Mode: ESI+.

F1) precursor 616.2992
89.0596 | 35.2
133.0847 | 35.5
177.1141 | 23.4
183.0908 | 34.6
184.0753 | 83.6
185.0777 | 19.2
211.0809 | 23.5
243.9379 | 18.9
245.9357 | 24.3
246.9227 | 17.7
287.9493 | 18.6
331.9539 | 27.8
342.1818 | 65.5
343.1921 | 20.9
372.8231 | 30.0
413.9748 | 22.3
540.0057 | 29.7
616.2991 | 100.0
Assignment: Low-mass fragments fit 89.0596 C4H9O2+. Commonly read as 89.0596 (polyethylene glycol unit), though other structures fit. tR 271 s.

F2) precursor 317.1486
138.0905 | 6.9 <C8H12NO+>
152.0694 | 7.3 <C8H10NO2+>
172.0977 | 10.4
185.1154 | 9.3
199.0912 | 11.1
201.1373 | 8.9 <C13H17N2+>
213.1038 | 7.9
228.1432 | 8.0
229.1329 | 100.0 <C14H17N2O+>
230.1358 | 14.3
243.1083 | 7.2
255.1455 | 9.9
257.1305 | 60.4
271.1429 | 27.1 <C16H19N2O2+>
289.1562 | 68.7
290.1598 | 8.5
299.1393 | 63.7 <C17H19N2O3+>
317.1481 | 72.9 <C17H21N2O4+ (precursor)>
Assignment: C17H21N2O4+; most likely C17H20N2O4 as [M+H]+. No structure assigned. This scan alone may not settle the call. tR 251 s.

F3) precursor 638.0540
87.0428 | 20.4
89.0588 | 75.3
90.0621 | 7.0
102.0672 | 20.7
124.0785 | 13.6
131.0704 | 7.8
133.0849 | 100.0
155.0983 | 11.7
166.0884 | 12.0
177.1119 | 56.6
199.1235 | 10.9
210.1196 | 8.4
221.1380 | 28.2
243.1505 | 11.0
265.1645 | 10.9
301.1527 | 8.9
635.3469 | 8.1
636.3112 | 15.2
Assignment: Low-mass fragments fit 131.0704 C6H11O3+, 89.0588 C4H9O2+, 87.0428 C4H7O2+. Commonly read as 89.0588 (polyethylene glycol unit), though other structures fit. tR 248 s.

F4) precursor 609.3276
87.0431 | 10.4 <C4H7O2+>
89.0583 | 33.8
102.0698 | 9.9
124.0766 | 8.6
133.0850 | 40.2
155.0988 | 9.1
177.1100 | 14.7
180.1016 | 100.0 <C10H14NO2+>
181.1045 | 20.7
221.1389 | 7.3
301.1549 | 7.6 <C17H21N2O3+>
303.1693 | 79.6 <C17H23N2O3+>
304.1764 | 12.0 <C14H26NO6+>
358.1721 | 8.8
484.2397 | 11.6 <C26H34N3O6+>
606.3229 | 8.9
607.3450 | 8.2
609.3350 | 21.4
Assignment: C33H45N4O7+; most likely C33H44N4O7 as [M+H]+. No structure assigned. This scan alone may not settle the call. tR 247 s.

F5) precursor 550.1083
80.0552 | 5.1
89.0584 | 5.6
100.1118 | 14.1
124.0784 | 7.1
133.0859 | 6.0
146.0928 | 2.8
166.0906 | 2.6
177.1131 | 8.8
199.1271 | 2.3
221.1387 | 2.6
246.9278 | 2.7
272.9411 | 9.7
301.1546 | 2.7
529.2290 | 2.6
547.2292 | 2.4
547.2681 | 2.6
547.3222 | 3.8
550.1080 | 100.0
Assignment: Low-mass fragments fit 133.0859 C6H13O3+, 100.1118 C6H14N+, 89.0584 C4H9O2+. Commonly read as 133.0859 (polyethylene glycol unit), 89.0584 (polyethylene glycol unit), though other structures fit. tR 269 s.

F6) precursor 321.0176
126.0905 | 8.6
128.0268 | 9.2 <C6H7ClN+>
138.0086 | 10.1
163.0043 | 10.4 <C8H4ClN2+>
166.0025 | 7.5
193.0681 | 8.2
194.0882 | 10.5
218.1161 | 7.0
229.0524 | 65.0 <C13H10ClN2+>
265.0276 | 18.2 <C13H11Cl2N2+>
275.0126 | 100.0 <C14H9Cl2N2+>
276.0227 | 14.1
277.0111 | 21.8
301.1497 | 12.8
303.0071 | 29.5 <C15H9Cl2N2O+>
304.0173 | 9.8
304.9957 | 12.7
321.0186 | 55.3 <C15H11Cl2N2O2+ (precursor)>
Assignment: Tentatively lorazepam, O=C1Nc2ccc(Cl)cc2C(c2ccccc2Cl)=NC1O (C15H10Cl2N2O2, [M+H]+). Class: Benzodiazepines. tR 258 s.
Possible structures for C15H10Cl2N2O2 [M+H]+ (probability): lorazepam, O=C1Nc2ccc(Cl)cc2C(c2ccccc2Cl)=NC1O, p=64% | O=C1Nc2cc(Cl)ccc2C(c2ccccc2Cl)=NC1O, p=5% | not listed, p=31%

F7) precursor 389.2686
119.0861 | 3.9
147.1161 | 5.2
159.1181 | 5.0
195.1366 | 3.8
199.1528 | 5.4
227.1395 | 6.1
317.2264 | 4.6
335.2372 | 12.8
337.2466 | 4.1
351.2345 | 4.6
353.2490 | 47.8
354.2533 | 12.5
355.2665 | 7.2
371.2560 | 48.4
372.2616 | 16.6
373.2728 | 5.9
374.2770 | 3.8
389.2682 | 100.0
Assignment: Composition C24H37O4+; not identified further. This scan alone may not settle the call. tR 257 s.

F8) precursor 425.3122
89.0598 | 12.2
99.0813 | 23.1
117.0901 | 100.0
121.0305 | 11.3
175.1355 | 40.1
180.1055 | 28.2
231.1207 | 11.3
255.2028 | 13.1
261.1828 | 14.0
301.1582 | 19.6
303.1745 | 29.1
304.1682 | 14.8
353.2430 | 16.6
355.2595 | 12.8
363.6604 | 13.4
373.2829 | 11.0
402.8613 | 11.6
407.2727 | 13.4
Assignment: Best ion formula, uncertain: C21H45O8+. This scan alone may not settle the call. tR 254 s.

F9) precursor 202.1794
85.0646 | 1.7 <C5H9O+>
90.0536 | 3.6
121.1017 | 1.5 <C9H13+>
131.0851 | 2.0
156.1731 | 1.5
174.1841 | 37.0 <C10H24NO+>
175.1882 | 1.6
183.1309 | 2.2
183.1757 | 2.1
184.1680 | 13.4 <C11H22NO+>
184.2057 | 1.9
185.1562 | 1.6
200.2432 | 2.1
202.1803 | 100.0 <C11H24NO2+ (precursor)>
Assignment: C11H24NO2+; most likely C11H23NO2 as [M+H]+. No structure assigned. This scan alone may not settle the call. tR 270 s.

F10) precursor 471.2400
145.1008 | 25.9 <C11H13+>
149.1318 | 17.2 <C11H17+>
157.1048 | 11.2 <C9H17S+>
185.1331 | 12.8 <C14H17+>
201.1636 | 12.0 <C15H21+>
215.1813 | 18.4 <C13H27S+>
309.2554 | 26.4 <C23H33+>
310.2617 | 10.8
337.2545 | 19.2 <C21H37OS+>
355.2626 | 100.0
356.2638 | 14.6
371.2599 | 23.8 <C21H39O3S+>
407.2253 | 42.5 <C23H35O4S+>
408.2214 | 11.7
453.2306 | 74.5 <C24H37O6S+>
454.2294 | 14.9
469.2180 | 14.6
471.2383 | 12.6 <C24H39O7S+ (precursor)>
Assignment: C24H39O7S+; most likely C24H38O7S as [M+H]+. No structure assigned. Class: Steroids and steroid derivatives. tR 255 s.
Possible structures for C24H38O7S [M+H]+ (probability): CC(CCC(=O)O)C1CCC2C3CCC4CC(OS(=O)(=O)O)CCC4(C)C3CC(=O)C12C (in silico), p=12% | not listed, p=88%

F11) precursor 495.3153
131.0698 | 100.0 <C6H11O3+>
132.0725 | 9.3
149.0970 | 2.9
193.1024 | 3.7
203.1316 | 8.7
204.1317 | 3.8
224.1289 | 2.8
246.9332 | 3.7
264.0742 | 3.5
290.9433 | 4.1
304.9235 | 3.4
337.2191 | 3.1
379.2532 | 3.4
478.3242 | 2.9
479.0367 | 3.6
479.3520 | 3.1
492.2807 | 7.2
493.3445 | 6.1
Assignment: Best ion formula, uncertain: C24H47O10+. Another ion of the same compound would help confirm this. tR 273 s.

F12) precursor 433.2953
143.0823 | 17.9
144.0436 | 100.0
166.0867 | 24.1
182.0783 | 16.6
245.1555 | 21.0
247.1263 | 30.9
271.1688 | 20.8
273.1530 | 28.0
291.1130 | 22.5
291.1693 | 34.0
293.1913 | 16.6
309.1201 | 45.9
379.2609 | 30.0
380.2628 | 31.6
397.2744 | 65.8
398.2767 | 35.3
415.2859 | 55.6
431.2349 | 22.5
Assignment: Best ion formula, uncertain: C26H41O5+. Some main peaks are unassigned, so the spectrum may be mixed. tR 253 s.

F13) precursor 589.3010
80.0542 | 6.9
89.0589 | 11.6
102.0667 | 13.6 <C3H8N3O+>
133.0845 | 14.6
177.1110 | 9.4
299.1361 | 16.0
301.1519 | 6.5
333.1850 | 17.8 <C23H25O2+>
346.1917 | 30.3
348.2036 | 11.0 <C19H28N2O4+•>
392.2032 | 7.7
406.2121 | 14.1 <C24H28N3O3+>
421.2388 | 10.0
464.2155 | 45.9 <C26H30N3O5+>
465.2237 | 41.2 <C28H33O6+>
466.2280 | 38.5
467.2362 | 8.5
589.3009 | 100.0 <C33H41N4O6+ (precursor)>
Assignment: C33H41N4O6+; most likely C33H40N4O6 as [M+H]+. No structure assigned. Class: Tetrapyrroles and derivatives. tR 264 s.
Possible structures for C33H40N4O6 [M+H]+ (probability): CC=C1C(=CC2=NC(=Cc3[nH]c(CC4NC(=O)C(CC)=C4C)c(C)c3CCC(=O)O)C(CCC(=O)O)=C2C)NC(=O)C1C (in silico), p=13% | not listed, p=87%

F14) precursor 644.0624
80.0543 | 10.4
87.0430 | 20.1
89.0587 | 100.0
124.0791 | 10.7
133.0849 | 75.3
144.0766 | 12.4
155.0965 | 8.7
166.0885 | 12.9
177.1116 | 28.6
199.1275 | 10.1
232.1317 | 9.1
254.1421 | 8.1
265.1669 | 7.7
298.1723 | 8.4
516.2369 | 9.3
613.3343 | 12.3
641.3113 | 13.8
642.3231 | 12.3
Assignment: Low-mass fragments fit 89.0587 C4H9O2+, 87.0430 C4H7O2+. Commonly read as 89.0587 (polyethylene glycol unit), though other structures fit. tR 248 s.

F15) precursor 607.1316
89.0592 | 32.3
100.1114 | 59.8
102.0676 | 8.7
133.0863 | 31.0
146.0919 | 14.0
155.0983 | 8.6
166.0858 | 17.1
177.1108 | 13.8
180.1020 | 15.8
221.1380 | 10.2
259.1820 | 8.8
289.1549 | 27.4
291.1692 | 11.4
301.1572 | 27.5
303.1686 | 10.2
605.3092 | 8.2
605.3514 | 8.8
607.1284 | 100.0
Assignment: Low-mass fragments fit 133.0863 C6H13O3+, 100.1114 C6H14N+, 89.0592 C4H9O2+. Commonly read as 133.0863 (polyethylene glycol unit), 89.0592 (polyethylene glycol unit), though other structures fit. tR 257 s.

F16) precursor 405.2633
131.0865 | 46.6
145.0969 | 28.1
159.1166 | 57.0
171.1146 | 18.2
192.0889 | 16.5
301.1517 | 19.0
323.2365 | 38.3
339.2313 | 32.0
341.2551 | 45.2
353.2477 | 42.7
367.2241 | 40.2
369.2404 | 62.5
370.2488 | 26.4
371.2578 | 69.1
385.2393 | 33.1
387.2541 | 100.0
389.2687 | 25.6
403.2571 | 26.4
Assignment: C24H37O5+; most likely C24H36O5 as [M+H]+. No structure assigned. tR 247 s.

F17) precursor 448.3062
145.1000 | 4.3 <C11H13+>
147.1171 | 5.8 <C11H15+>
159.1174 | 5.4 <C12H15+>
161.1325 | 6.7 <C12H17+>
201.1608 | 5.0
215.1763 | 7.2
287.1425 | 6.0
309.2577 | 9.1 <C23H33+>
327.2690 | 16.9 <C23H35O+>
337.2520 | 10.8 <C24H33O+>
355.2612 | 25.7 <C24H35O2+>
356.2625 | 4.3
373.2725 | 9.7 <C24H37O3+>
411.2879 | 4.8
412.2798 | 6.0
429.2986 | 5.5
446.2376 | 7.7
448.3059 | 100.0 <C26H42NO5+ (precursor)>
Assignment: C26H42NO5+; most likely C26H41NO5 as [M+H]+. No structure assigned. Class: Steroids and steroid derivatives. tR 267 s.
Possible structures for C26H41NO5 [M+H]+ (probability): CC(CCC(=O)NCC(=O)O)C1CCC2C3CCC4CC(O)CCC4(C)C3CC(=O)C12C (in silico), p=12% | not listed, p=88%

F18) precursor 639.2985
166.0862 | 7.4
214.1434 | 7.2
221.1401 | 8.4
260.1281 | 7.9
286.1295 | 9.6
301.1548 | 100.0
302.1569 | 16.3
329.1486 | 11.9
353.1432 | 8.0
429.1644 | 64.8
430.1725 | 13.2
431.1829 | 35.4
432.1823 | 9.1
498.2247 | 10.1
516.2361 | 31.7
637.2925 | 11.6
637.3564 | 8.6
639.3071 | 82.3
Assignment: Unassigned. tR 270 s.

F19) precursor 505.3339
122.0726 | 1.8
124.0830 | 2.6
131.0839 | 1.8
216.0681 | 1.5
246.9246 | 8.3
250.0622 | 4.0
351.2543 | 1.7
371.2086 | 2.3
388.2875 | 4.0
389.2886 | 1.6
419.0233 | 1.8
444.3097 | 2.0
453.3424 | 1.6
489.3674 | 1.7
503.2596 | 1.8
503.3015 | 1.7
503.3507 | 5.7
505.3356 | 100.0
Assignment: Composition C24H50NaO9+; not identified further. Another ion of the same compound would help confirm this. tR 272 s.

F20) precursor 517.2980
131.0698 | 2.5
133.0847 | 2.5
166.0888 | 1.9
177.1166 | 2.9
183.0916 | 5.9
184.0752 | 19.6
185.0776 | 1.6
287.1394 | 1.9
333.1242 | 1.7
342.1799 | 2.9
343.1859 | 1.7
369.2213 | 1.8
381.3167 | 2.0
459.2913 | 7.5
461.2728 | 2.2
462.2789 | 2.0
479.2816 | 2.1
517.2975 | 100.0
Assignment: No confident match or formula. tR 272 s.

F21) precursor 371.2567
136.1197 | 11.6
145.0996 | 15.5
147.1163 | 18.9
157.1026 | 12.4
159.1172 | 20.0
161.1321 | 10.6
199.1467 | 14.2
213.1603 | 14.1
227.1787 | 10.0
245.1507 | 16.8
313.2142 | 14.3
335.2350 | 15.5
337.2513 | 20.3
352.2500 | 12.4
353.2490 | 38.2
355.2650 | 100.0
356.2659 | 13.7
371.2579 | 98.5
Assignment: Composition C24H35O3+; not identified further. This scan alone may not settle the call. tR 258 s.

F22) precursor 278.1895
91.0543 | 8.4 <C7H7+>
105.0682 | 6.6
117.0679 | 9.3
155.0854 | 5.0 <C12H11+>
178.0779 | 6.4 <C14H10+•>
179.0863 | 3.3
189.0704 | 3.5
191.0838 | 14.1 <C15H11+>
193.1013 | 2.7 <C15H13+>
202.0755 | 3.7
203.0867 | 6.1
205.1000 | 8.7 <C16H13+>
217.1028 | 3.1
218.1101 | 5.4
219.1125 | 3.7
233.1314 | 26.5 <C18H17+>
234.1337 | 4.2
278.1895 | 100.0 <C20H24N+ (precursor)>
Assignment: Composition C20H24N+; not identified further. This scan alone may not settle the call. tR 265 s.

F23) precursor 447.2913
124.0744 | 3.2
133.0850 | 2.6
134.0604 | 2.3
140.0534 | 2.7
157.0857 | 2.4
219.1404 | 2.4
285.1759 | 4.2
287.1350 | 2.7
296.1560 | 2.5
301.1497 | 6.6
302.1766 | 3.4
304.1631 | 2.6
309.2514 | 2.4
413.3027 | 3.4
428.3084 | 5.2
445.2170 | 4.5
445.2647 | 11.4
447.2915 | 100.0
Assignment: Best ion formula, uncertain: C21H44NaO8+. Another ion of the same compound would help confirm this. tR 254 s.

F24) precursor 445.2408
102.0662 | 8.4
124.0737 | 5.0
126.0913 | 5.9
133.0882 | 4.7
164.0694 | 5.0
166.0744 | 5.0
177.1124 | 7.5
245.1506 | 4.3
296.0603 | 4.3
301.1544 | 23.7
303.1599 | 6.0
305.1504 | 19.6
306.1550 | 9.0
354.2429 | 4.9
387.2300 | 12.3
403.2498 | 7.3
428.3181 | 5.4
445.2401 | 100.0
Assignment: Low-mass fragments fit 126.0913 C7H12NO+. tR 247 s.

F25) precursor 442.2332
89.0563 | 13.8
123.0697 | 9.9
131.0679 | 33.6
132.0701 | 10.0
138.0909 | 15.6 <C8H12NO+>
168.0669 | 7.5
182.0792 | 13.1
203.1274 | 16.1 <C10H19O4+>
242.1151 | 10.1 <C12H18O5+•>
265.1112 | 9.3
301.1534 | 34.9 <C17H21N2O3+>
302.1664 | 7.7
305.1486 | 100.0 <C16H21N2O4+>
306.1564 | 9.0
366.1404 | 7.0
387.2398 | 10.4
402.2612 | 11.1
442.2343 | 16.2 <C24H32N3O5+ (precursor)>
Assignment: Best ion formula, uncertain: C24H32N3O5+. tR 246 s.

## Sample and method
Source: Homo sapiens
MS platform: maXis impact HD
Extract: 90% ethanol-water
Method: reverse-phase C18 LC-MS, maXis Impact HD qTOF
Material: stool (fecal swab)
Dataset: American Gut Phase 1 - Metabolomics
